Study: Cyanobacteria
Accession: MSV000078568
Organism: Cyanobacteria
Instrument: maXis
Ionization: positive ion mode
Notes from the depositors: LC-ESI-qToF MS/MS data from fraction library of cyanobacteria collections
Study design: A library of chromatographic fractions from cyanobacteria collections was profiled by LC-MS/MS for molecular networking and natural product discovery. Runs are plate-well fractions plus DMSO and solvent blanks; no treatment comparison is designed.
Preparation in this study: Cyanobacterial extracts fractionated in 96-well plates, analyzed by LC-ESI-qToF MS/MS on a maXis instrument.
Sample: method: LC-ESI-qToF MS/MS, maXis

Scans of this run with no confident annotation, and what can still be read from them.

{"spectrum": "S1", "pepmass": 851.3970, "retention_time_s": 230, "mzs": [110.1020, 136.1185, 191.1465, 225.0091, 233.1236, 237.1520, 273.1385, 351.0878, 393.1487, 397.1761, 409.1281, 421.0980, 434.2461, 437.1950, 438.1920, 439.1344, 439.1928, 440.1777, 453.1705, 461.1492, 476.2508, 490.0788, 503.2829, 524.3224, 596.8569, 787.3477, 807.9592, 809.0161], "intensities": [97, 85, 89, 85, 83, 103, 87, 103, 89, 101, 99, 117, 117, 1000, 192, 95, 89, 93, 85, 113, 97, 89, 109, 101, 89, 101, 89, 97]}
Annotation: Tentative composition C48H60NaO12+. A better scan would help confirm this. Confidence 0.72.

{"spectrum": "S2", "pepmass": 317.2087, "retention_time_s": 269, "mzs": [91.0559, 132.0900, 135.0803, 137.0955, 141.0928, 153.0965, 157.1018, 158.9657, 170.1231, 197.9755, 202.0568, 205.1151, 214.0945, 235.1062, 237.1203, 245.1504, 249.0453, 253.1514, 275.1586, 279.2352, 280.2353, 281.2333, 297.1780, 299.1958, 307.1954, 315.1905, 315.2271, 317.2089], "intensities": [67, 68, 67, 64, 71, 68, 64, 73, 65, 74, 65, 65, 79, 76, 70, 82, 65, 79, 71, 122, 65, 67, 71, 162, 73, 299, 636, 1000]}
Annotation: Tentative composition C20H29O3+. A better scan would help confirm this.

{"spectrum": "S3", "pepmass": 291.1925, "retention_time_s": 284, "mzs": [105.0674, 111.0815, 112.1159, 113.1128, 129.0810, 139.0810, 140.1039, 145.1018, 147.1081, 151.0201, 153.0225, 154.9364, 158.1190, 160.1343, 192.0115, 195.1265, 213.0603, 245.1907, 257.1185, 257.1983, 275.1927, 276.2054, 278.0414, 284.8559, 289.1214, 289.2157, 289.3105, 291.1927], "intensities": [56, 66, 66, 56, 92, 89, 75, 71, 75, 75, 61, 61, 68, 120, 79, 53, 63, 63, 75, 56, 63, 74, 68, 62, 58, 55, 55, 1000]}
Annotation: Tentative composition C16H28NaO3+. This ion alone may not settle the call.

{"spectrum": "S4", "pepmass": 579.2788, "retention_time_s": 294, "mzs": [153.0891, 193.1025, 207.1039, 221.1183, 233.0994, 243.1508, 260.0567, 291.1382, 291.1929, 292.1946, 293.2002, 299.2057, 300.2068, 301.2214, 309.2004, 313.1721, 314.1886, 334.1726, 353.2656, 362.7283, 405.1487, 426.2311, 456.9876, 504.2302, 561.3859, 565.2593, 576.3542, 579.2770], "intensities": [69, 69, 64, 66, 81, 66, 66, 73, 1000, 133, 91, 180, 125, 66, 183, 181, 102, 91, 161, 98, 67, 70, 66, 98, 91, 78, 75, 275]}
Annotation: A weak lead: SQMG 16:0, C25H48O11S, [M+Na]+. A better scan would help confirm this. Confidence 0.56.
Peak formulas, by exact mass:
- 299.2057 C17H31O2S+
- 301.2214 C17H33O2S+
- 309.2004 C16H30NaO4+
- 565.2593 C24H46NaO11S+ (CH2 lost)
- 579.2770 C25H48NaO11S+ precursor

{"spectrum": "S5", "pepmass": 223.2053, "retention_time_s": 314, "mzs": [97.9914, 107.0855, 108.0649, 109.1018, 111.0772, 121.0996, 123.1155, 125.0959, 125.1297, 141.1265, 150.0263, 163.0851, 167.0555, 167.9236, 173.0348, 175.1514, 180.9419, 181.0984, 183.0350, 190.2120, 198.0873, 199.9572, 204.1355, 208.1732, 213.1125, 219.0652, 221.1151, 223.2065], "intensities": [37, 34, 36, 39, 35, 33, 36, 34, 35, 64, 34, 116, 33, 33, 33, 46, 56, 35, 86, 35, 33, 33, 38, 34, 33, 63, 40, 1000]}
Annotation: Tentative composition C15H27O+.

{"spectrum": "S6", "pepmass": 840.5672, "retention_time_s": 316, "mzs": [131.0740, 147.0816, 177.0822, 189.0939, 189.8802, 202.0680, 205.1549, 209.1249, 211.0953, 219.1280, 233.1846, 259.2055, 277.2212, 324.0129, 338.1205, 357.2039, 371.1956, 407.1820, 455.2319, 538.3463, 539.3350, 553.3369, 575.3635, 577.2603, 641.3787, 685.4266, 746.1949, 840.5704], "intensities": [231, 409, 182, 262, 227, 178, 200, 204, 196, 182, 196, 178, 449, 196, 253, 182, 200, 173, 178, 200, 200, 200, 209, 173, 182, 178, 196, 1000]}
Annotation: Tentative composition C42H82NO15+. The call may need more than this one scan. Confidence 0.53.
Peak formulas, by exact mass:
- 147.0816 C10H11O+
- 211.0953 C11H15O4+
- 259.2055 C18H27O+
- 357.2039 C22H29O4+
- 575.3635 C26H55O13+
- 641.3787 C30H57O14+ (C12H25NO lost)
- 840.5704 C42H82NO15+ precursor

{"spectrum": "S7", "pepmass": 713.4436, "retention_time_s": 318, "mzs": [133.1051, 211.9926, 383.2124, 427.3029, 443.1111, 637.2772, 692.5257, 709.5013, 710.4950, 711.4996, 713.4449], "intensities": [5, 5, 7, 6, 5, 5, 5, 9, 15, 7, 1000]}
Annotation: Tentative composition C36H66NaO12+. This ion alone may not settle the call.

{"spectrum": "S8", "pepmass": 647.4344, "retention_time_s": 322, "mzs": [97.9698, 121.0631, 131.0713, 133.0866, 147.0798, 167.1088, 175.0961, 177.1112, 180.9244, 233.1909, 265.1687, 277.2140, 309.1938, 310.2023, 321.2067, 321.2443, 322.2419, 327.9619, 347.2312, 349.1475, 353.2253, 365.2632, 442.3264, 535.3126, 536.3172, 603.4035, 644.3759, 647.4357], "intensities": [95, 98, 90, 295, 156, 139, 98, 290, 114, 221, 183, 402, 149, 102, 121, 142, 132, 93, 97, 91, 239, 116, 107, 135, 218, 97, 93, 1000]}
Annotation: Tentative composition C34H63O11+. Confidence 0.57.
Candidates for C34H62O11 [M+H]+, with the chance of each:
- Oxtoxynol-10, CC(C)(C)CC(C)(C)c1ccc(OCCOCCOCCOCCOCCOCCOCCOCCOCCOCCO)cc1 0.15
- CC(C)(C)c1ccc(OCCOCCOCCOCCOCCOCCOCCOCCOCCOCCO)c(C(C)(C)C)c1 0.12
- CCCCCCCCc1ccccc1OCCOCCOCCOCCOCCOCCOCCOCCOCCOCCO 0.04
- CCCCCC(C)(C)c1ccc(OCCOCCOCCOCCOCCOCCOCCOCCOCCOCCO)cc1 0.04
- CCCCCCCCc1ccc(OCCOCCOCCOCCOCCOCCOCCOCCOCCOCCO)cc1 0.04
- something else 0.61
Peak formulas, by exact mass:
- 121.0631 C8H9O+
- 131.0713 C6H11O3+
- 133.0866 C6H13O3+
- 147.0798 C10H11O+
- 175.0961 C8H15O4+
- 177.1112 C8H17O4+
- 233.1909 C16H25O+
- 277.2140 C18H29O2+
- 309.1938 C14H29O7+
- 321.2067 C19H29O4+
- 321.2443 C20H33O3+
- 349.1475 C15H25O9+
- 353.2253 C27H29+
- 535.3126 C26H47O11+ (C8H16 lost)
- 603.4035 C32H59O10+ (C2H4O lost)
- 647.4357 C34H63O11+ precursor
